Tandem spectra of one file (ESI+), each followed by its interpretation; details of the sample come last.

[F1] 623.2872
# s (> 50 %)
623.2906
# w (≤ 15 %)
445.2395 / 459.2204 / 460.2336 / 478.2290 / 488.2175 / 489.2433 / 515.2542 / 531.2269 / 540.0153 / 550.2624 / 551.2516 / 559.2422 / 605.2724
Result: Ion formula probably C36H39N4O6+. A better scan would help confirm this. Eluted at 10.1 min.
Structure candidates for C36H38N4O6 [M+H]+, most likely first: COC(=O)CCC1=C(C)c2cc3[nH]c(cc4[nH]c(cc5nc(cc1n2)C(CCC(=O)OC)=C5C)c(C1CO1)c4C)c(C1CO1)c3C, p=0.09; COC(=O)CCc1c(C)c2cc3nc(cc4nc(cc5[nH]c(cc1[nH]2)c(CCC(=O)OC)c5C)C(CC=O)=C4C)C(CC=O)=C3C, p=0.08; something else, p=0.83
Peak formulas, by exact mass: 623.2906 = precursor; 605.2724 = C36H37N4O5+ loss of H2O; 551.2516 = C34H35N2O5+ loss of C2H4N2O; 531.2269 = C34H31N2O4+ loss of C2H8N2O2; 515.2542 = C31H35N2O5+; 489.2433 = C34H33O3+

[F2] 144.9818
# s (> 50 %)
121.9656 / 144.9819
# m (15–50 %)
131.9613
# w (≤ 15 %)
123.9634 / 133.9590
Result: Likely inorganic or metal-containing ion. Eluted at 9.8 min.

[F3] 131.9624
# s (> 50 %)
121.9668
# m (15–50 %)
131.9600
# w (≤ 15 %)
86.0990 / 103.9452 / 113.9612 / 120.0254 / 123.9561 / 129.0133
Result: Reads as iron adduct ion (FeC4H5Na+). A better scan would help confirm this. Eluted at 7.1 min.

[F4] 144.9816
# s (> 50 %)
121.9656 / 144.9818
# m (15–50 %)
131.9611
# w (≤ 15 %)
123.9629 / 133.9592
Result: Likely inorganic or metal-containing ion. Eluted at 7.8 min.

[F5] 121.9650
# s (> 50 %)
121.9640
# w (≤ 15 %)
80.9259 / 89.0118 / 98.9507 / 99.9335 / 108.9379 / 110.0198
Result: Likely inorganic or metal-containing ion. A better scan would help confirm this. Eluted at 8.0 min.

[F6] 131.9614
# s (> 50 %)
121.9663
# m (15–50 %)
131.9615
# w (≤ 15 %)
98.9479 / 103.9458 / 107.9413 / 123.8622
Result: Likely inorganic or metal-containing ion. A better scan would help confirm this. Eluted at 8.7 min.

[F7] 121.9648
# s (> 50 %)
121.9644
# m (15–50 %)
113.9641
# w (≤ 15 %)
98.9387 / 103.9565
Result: Likely inorganic or metal-containing ion. A better scan would help confirm this. Eluted at 7.0 min.

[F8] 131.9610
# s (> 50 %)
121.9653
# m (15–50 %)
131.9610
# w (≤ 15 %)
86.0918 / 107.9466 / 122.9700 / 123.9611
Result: Likely inorganic or metal-containing ion. A better scan would help confirm this. Eluted at 9.2 min.

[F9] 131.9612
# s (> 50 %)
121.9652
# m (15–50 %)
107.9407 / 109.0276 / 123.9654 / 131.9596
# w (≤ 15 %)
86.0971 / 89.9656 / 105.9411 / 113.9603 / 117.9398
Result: Likely inorganic or metal-containing ion. A better scan would help confirm this. Eluted at 7.6 min.

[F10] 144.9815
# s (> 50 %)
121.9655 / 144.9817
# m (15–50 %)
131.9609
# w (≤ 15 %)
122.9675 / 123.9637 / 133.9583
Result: Likely inorganic or metal-containing ion. Eluted at 11.0 min.

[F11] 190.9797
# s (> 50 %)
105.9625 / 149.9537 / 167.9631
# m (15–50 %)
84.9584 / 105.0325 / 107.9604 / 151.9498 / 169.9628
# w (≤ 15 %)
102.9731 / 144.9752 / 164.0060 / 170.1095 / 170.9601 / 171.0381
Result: Likely inorganic or metal-containing ion. Eluted at 8.1 min.

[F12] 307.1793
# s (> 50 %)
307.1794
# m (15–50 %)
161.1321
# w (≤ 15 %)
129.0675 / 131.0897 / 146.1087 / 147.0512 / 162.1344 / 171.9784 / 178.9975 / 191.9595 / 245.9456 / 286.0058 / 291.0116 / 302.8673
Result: Composition C20H23N2O+; not identified further. A better scan would help confirm this. Eluted at 8.2 min.
Peak formulas, by exact mass: 307.1794 = precursor; 161.1321 = C12H17+

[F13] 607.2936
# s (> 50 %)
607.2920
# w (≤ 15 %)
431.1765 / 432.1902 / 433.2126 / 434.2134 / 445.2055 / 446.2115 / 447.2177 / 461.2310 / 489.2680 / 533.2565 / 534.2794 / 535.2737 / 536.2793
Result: Ion formula probably C36H39N4O5+. A better scan would help confirm this. Eluted at 10.3 min.
Structure candidates for C36H38N4O5 [M+H]+, most likely first: C=CC1=C(C)C2=NC1=CC1=NC(=CC3=NC(=Cc4[nH]c(c(=C(C)O)c4C)=C2)C(C)=C3CCC(=O)OC)C(CCC(=O)OC)=C1C, p=0.15; C=CC1=C(C)C2=NC1=Cc1[nH]c(c(=C(C)O)c1C)=CC1=NC(=CC3=NC(=C2)C(C)=C3CCC(=O)OC)C(CCC(=O)OC)=C1C, p=0.13; C=Cc1c(C)c2cc3[nH]c(c(C)c3C=C)c(=O)c3nc(cc4[nH]c(cc1[nH]2)c(C)c4CCC(=O)OC)C(CCC(=O)OC)=C3C, p=0.08; C=Cc1c(C)c2cc3nc(cc4[nH]c(cc5nc(cc1[nH]2)C1(C)OC51C=C)c(C)c4CCC(=O)OC)C(CCC(=O)OC)=C3C, p=0.07; C=CC1=C(C)C2=NC1=CC1=C(O)C(C)(C=C)C(=CC3=NC(=CC4=NC(=C2)C(C)=C4CCC(=O)OC)C(CCC(=O)OC)=C3C)N1, p=0.04; something else, p=0.53
Peak formulas, by exact mass: 607.2920 = precursor; 533.2565 = C33H33N4O3+ loss of C3H6O2; 446.2115 = C31H28NO2+; 434.2134 = C30H28NO2+; 432.1902 = C25H26N3O4+

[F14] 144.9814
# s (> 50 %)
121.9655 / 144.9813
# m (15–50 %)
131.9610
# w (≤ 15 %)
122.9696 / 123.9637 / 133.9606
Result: Likely inorganic or metal-containing ion. Eluted at 9.4 min.

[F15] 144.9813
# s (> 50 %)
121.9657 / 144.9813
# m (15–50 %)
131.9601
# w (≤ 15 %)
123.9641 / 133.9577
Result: Likely inorganic or metal-containing ion. Eluted at 6.4 min.

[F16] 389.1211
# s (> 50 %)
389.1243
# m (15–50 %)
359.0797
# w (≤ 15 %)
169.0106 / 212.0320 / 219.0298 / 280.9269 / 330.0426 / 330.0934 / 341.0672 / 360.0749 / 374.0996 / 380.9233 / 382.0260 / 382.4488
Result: Ion formula probably C20H21O8+. Eluted at 6.0 min.

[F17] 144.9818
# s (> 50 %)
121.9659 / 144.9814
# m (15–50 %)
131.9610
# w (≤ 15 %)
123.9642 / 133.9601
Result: Likely inorganic or metal-containing ion. Eluted at 7.1 min.

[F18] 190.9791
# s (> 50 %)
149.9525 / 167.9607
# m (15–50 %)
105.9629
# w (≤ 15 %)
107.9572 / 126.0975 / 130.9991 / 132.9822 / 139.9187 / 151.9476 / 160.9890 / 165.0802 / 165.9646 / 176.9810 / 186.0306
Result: Likely inorganic or metal-containing ion. Eluted at 6.7 min.

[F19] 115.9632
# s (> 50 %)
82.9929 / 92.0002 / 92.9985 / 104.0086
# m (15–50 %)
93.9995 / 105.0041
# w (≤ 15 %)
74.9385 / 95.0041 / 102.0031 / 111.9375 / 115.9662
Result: Likely inorganic or metal-containing ion. A better scan would help confirm this. Eluted at 10.5 min.

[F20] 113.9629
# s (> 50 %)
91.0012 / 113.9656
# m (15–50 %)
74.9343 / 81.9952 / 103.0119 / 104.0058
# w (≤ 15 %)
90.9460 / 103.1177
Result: Likely inorganic or metal-containing ion. A better scan would help confirm this. Eluted at 7.5 min.

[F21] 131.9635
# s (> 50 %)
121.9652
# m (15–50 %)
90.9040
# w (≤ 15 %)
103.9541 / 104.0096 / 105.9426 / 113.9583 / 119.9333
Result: Likely inorganic or metal-containing ion. A better scan would help confirm this. Eluted at 6.6 min.

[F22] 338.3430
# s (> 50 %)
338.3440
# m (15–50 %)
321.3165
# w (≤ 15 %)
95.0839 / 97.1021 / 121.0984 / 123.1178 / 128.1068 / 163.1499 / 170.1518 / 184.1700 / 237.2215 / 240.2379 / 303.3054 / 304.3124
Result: Probably FA 22:1 amide, C22H43NO, as [M+H]+. Eluted at 11.4 min.
Peak formulas, by exact mass: 338.3440 = precursor; 321.3165 = C22H41O+ loss of NH3; 303.3054 = C22H39+ loss of H2O + NH3; 237.2215 = C16H29O+; 184.1700 = C11H22NO+; 128.1068 = C7H14NO+; 123.1178 = C9H15+; 97.1021 = C7H13+; 95.0839 = C7H11+

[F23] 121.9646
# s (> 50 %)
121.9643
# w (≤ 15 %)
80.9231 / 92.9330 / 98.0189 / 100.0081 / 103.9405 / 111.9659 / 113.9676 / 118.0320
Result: Likely inorganic or metal-containing ion. A better scan would help confirm this. Eluted at 6.5 min.

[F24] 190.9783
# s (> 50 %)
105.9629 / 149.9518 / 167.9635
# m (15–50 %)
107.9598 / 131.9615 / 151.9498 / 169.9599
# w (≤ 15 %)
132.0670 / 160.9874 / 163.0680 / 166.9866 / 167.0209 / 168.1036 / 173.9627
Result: Likely inorganic or metal-containing ion. Eluted at 7.7 min.

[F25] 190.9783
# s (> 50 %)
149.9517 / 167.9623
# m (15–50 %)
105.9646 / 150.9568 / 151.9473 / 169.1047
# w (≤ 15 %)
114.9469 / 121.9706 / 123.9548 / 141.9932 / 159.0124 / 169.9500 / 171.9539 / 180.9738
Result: Likely inorganic or metal-containing ion. Eluted at 8.9 min.

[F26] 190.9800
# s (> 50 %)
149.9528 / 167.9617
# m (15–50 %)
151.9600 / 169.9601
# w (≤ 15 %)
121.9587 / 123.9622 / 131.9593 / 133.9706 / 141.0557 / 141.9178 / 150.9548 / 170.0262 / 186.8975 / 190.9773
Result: Likely inorganic or metal-containing ion. A better scan would help confirm this. Eluted at 9.6 min.

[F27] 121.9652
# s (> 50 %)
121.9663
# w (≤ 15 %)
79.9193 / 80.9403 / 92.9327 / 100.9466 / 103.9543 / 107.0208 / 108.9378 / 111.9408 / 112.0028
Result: Likely inorganic or metal-containing ion. A better scan would help confirm this. Eluted at 9.2 min.

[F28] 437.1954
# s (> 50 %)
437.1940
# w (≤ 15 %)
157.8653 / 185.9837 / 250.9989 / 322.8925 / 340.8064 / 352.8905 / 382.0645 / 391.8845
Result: Ion formula probably C24H30NaO6+. Another ion of the same compound would help confirm this. Eluted at 6.2 min.

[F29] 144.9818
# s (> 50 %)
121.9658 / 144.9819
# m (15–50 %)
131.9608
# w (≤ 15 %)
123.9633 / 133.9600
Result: Likely inorganic or metal-containing ion. Eluted at 8.6 min.

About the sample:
Source: Citrus sinensis
Mass spectrometer: maXis 4G
Study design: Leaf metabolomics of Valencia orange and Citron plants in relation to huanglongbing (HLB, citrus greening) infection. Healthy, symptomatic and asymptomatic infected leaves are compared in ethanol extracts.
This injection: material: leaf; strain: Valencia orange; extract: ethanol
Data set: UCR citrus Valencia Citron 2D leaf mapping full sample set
